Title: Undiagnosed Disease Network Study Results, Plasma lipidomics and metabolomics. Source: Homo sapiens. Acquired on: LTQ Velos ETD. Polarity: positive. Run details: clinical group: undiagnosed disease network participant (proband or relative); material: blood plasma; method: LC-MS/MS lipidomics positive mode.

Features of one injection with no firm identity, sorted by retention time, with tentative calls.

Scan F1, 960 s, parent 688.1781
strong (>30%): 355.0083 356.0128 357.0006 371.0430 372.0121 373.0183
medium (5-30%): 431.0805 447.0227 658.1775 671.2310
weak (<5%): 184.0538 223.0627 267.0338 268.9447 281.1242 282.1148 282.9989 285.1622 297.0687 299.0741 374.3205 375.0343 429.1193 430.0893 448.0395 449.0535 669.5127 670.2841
Reads as siloxane background ion. This scan alone may not settle the call.

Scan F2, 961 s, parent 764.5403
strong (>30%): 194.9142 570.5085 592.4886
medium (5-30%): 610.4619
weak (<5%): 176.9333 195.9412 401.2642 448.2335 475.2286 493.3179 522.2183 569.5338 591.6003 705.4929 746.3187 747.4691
Best ion formula, uncertain: C40H79NO10P+. This scan alone may not settle the call.

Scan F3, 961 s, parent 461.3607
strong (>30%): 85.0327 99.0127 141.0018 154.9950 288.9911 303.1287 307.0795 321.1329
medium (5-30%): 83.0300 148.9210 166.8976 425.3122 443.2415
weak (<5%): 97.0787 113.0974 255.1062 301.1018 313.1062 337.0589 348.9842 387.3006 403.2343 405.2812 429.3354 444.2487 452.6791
The ion is C29H49O4+. This scan alone may not settle the call. Some main peaks are unassigned, so the spectrum may be mixed.

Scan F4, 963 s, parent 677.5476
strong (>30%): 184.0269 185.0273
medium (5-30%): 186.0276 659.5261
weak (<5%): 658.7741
Best ion formula, uncertain: C37H76N2O6P+. What was isolated is the M+2 isotope of that ion.

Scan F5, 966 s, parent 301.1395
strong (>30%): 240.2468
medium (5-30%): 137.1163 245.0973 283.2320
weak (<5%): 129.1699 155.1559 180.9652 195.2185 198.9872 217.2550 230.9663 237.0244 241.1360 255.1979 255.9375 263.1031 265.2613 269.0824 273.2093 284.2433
The ion is C16H22NaO4+. Another ion of the same compound would help confirm this.

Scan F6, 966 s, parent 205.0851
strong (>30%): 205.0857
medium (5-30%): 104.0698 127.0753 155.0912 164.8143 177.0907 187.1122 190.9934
Best ion formula, uncertain: C12H13O3+. This scan alone may not settle the call.

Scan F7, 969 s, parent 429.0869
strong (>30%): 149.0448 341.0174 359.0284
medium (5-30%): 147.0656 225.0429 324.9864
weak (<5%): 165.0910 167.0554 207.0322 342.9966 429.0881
Reads as siloxane background ion.

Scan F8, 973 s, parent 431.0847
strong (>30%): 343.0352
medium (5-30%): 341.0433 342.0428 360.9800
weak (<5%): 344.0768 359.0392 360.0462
Reads as inorganic or metal-containing ion. This scan alone may not settle the call.
